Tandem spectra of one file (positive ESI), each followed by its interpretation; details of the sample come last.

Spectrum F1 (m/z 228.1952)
55.0569 [9] / 67.0560 [13] / 81.0709 [13] /
95.0851 [24] C7H11+ / 109.1007 [11] C8H13+ / 133.1008 [8] C10H13+ (C3H13NO2 lost) /
175.1468 [37] / 193.1582 [29] C13H21O+ (H2O + NH3 lost) / 211.1687 [24] C13H23O2+ (NH3 lost) /
228.1958 [100] C13H26NO2+ precursor
Which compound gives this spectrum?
The ion is C13H26NO2+. Retention time: 0.5 min.

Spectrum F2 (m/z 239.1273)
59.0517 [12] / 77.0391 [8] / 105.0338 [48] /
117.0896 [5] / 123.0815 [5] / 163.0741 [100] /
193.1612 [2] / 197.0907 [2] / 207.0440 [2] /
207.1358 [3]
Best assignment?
The ion is C13H19O4+. This scan alone may not settle the call. Retention time: 0.5 min.

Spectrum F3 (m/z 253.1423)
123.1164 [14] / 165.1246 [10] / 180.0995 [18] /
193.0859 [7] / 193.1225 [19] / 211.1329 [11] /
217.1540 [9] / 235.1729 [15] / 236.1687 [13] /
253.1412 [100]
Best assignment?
Precursor loses C2H2O to 211.1329. Fragments with one fitting formula: 123.1164 C9H15+. Retention time: 0.5 min.

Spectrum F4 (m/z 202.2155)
58.0671 [5] / 100.1118 [14] C6H14N+ / 111.0785 [2] /
142.0871 [2] / 142.1580 [73] C9H20N+ (C3H8O lost) / 146.1528 [2] /
167.1049 [6] / 184.2077 [5] / 185.1150 [5] /
202.2159 [100] C12H28NO+ precursor
What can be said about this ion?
Best ion formula, uncertain: C12H28NO+. This spectrum alone may not be enough to confirm it. Retention time: 0.5 min.

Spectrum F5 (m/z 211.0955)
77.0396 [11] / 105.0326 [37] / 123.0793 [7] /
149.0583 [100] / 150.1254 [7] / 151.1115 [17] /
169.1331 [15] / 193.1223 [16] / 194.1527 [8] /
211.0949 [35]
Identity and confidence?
Best ion formula, uncertain: C11H15O4+. Retention time: 0.5 min.

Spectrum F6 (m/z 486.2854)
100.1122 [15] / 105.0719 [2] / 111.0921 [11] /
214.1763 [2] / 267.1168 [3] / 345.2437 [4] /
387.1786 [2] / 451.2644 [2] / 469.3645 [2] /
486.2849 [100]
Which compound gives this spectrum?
Fragments with one fitting formula: 111.0921 C6H11N2+, 100.1122 C6H14N+. Retention time: 0.5 min.

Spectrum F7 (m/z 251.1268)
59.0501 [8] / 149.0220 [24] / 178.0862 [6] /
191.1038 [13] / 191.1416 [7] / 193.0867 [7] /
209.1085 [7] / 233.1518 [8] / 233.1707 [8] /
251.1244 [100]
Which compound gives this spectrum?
Fragments with one fitting formula: 59.0501 C3H7O+. Retention time: 0.5 min.

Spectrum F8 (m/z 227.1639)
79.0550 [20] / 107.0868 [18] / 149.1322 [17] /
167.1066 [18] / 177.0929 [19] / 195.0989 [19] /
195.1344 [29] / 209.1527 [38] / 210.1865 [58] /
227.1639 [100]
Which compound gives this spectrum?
The ion is C13H23O3+. Retention time: 0.5 min.

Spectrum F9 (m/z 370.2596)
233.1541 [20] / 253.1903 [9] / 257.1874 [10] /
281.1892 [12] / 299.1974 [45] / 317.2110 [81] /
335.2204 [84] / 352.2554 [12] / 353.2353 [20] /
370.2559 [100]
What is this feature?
No annotation. Retention time: 0.5 min.

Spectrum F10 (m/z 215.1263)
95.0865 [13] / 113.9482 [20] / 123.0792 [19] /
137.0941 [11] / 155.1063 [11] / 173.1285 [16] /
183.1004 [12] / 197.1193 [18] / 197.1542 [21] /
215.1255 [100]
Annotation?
Precursor loses CH4O to 183.1004, C2H4O2 to 155.1063. Retention time: 0.5 min.

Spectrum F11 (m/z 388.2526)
89.0609 [9] / 105.0708 [10] C8H9+ / 133.0846 [15] /
177.1093 [11] / 317.2099 [8] / 335.2209 [23] /
353.2317 [11] / 371.2269 [85] C16H35O9+ (NH3 lost) / 371.3201 [8] /
388.2549 [100] C16H38NO9+ precursor
What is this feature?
[M+NH4]+ of C16H34O9, probably Octaethylene glycol, OCCOCCOCCOCCOCCOCCOCCOCCO. Retention time: 0.4 min.
Chance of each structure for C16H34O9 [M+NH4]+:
- Octaethylene glycol, OCCOCCOCCOCCOCCOCCOCCOCCO, p=81%
- something else, p=19%

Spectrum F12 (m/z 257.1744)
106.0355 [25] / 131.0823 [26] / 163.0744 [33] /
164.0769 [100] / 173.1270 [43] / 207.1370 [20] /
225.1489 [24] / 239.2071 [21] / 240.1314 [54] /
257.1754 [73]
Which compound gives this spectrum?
Precursor loses CH4O to 225.1489. Retention time: 0.6 min.

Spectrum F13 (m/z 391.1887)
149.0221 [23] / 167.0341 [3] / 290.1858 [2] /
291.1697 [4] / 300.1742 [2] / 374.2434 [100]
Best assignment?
Best ion formula, uncertain: C20H32KO5+. Another ion of the same compound would help confirm this. Much of the strong signal is not assigned to this ion. Retention time: 0.5 min.

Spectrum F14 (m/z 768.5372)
375.0653 [3] / 376.2589 [94] C21H34N3O3+ / 393.2853 [100] C21H37N4O3+ /
751.5114 [28] C42H67N6O6+ (NH3 lost) / 768.5370 [21] C42H70N7O6+ precursor
What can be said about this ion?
Tentatively CC(C)(C)C(=O)Nc1cc(NC(=O)C(C)(C)C)cc(NC(=O)C(C)(C)C)c1 (C21H33N3O3, [2M+NH4]+). Another ion of the same compound would help confirm this. Retention time: 0.5 min.

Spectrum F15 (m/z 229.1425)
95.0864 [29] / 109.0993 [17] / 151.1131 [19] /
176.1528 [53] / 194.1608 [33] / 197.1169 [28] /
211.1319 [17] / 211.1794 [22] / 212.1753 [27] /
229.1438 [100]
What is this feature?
Best ion formula, uncertain: C12H21O4+. Retention time: 0.5 min.

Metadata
Organism or sample type: Mus musculus
Sample: genotype: wild type; method: QTOF positive mode; material: macrophages
Title: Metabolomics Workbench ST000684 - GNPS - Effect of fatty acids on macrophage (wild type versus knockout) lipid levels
